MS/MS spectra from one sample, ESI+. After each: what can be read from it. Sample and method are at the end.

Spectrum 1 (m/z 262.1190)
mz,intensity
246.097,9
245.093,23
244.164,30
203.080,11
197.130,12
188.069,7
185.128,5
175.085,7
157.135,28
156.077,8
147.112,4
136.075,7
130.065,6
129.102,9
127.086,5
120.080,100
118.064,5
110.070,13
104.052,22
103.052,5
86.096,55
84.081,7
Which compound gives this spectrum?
Ion C13H16N3O3+, likely [M+H]+ of C13H15N3O3; structure open. Eluted at 1.2 min.
Structure candidates for C13H15N3O3 [M+H]+, most likely first: 24% Glycyl-tryptophan, NCC(=O)NC(Cc1c[nH]c2ccccc12)C(=O)O; 6% Trp-gly, NC(Cc1c[nH]c2ccccc12)C(=O)NCC(=O)O; 70% other
Assigned peaks: 84.081: C5H10N+; 86.096: C5H12N+; 118.064: C8H8N+; 120.080: C8H10N+; 127.086: C6H11N2O+; 130.065: C9H8N+; 136.075: C8H10NO+; 175.085: C10H11N2O+ (loss of C3H5NO2); 203.080: C11H11N2O2+ (loss of C2H5NO)

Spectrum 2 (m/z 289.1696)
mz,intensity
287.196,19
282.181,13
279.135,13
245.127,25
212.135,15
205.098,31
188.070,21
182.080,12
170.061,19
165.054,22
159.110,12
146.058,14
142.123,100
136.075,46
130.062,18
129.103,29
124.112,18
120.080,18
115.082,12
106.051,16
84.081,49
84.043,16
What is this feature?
Low-mass fragments fit 124.112 C8H14N+, 84.081 C5H10N+, 84.043 C4H6NO+. Possible markers: 84.081 (lysine or pipecolate immonium), 84.043 (glutamate or glutamine fragment). No confident formula. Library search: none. Eluted at 1.2 min.

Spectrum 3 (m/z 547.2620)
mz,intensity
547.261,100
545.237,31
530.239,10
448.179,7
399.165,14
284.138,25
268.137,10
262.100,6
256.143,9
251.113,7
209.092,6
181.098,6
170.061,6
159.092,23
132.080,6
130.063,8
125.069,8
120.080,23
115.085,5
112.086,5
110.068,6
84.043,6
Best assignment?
Ion C24H35N8O7+, likely [M+H]+ of C24H34N8O7; structure open. Eluted at 1.2 min.
Structure candidates for C24H34N8O7 [M+H]+, most likely first: 15% N=C(N)NCCCC(NC(=O)C1CCC(=O)N1)C(=O)NC(Cc1ccccc1)C(=O)NC(CC(N)=O)C(=O)O (in silico); 85% other
Assigned peaks: 112.086: C5H10N3+; 120.080: C8H10N+; 125.069: C6H9N2O+; 132.080: C9H10N+; 159.092: C10H11N2+; 251.113: C11H15N4O3+; 256.143: C15H18N3O+; 268.137: C10H22NO7+; 284.138: C16H18N3O2+; 448.179: C18H24N8O6+•; 547.261: C24H35N8O7+ (precursor)

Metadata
Mass spectrometer: maXis
Run details: method: C18 reverse phase, positive ESI, maXis Impact HD; run type: blank
Dataset: HMP cultures full set
